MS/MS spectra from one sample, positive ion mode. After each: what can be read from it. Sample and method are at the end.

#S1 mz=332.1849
105.0335 35 C7H5O+
106.0350 9
127.0757 5 C7H11O2+
138.0367 4
141.1278 5 C9H17O+
149.0600 100 C9H9O2+
150.0621 17
165.0677 6 C13H9+
167.1443 6
171.1009 5 C9H15O3+
173.0499 4
173.0787 4 C8H13O4+
211.0750 5
213.1093 8 C11H17O4+
218.0866 5
219.1331 5
235.1221 4
271.1028 4
277.1745 7
284.0793 4
295.1880 5
312.1729 5
Best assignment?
Best ion formula, uncertain: C19H26NO4+. Confidence 0.81. RT = 3.4 min

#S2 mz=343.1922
105.0339 36 C7H5O+
106.0366 13
116.0554 5
139.0757 5 C8H11O2+
141.0939 5
149.0952 8 C10H13O+
153.0170 5 C7H5O4+
154.0493 6
163.0755 100 C10H11O2+
164.0761 32
165.0804 7
181.1001 6 C14H13+
204.0931 5
217.0835 7 C13H13O3+
246.8651 5
271.2129 5
274.0822 7
283.1149 5
292.1683 6
293.2132 11
307.1906 7
311.2224 13
Annotation?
Best ion formula, uncertain: C21H27O4+. Confidence 0.66. RT = 3.8 min

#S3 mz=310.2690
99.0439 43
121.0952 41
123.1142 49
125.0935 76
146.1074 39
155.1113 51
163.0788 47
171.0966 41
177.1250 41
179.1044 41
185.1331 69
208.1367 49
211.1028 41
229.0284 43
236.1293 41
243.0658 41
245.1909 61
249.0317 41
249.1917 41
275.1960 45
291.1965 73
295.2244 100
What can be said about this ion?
Best ion formula, uncertain: C17H37NNaO2+. Another ion of the same compound would help confirm this. RT = 5.2 min

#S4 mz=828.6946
95.0815 4
97.1025 3
115.1106 4 C7H15O+
133.0831 4
133.1014 6 C10H13+
145.0997 3
173.1519 5 C10H21O2+
190.9591 3
214.1544 4
231.2031 4
270.2577 3
309.2779 100 C20H37O2+
310.2816 29
311.2821 5
384.2197 3
441.3560 4
450.3434 4 C23H48NO7+
468.3200 4
811.5796 17
812.5797 8
813.5724 4
825.9409 4
Best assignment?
Best ion formula, uncertain: C48H94NO9+. Confidence 0.55. RT = 7.6 min

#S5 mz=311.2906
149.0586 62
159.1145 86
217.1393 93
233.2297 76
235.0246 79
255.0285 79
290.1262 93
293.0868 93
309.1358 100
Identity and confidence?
Best ion formula, uncertain: C20H39O2+. A better scan would help confirm this. RT = 6.9 min

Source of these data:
Species: Homo sapiens
MS platform: maXis
Study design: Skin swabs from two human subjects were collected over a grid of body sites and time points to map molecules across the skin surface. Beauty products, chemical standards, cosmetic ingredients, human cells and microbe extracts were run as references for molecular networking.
Sample metadata: material: skin swab
Study: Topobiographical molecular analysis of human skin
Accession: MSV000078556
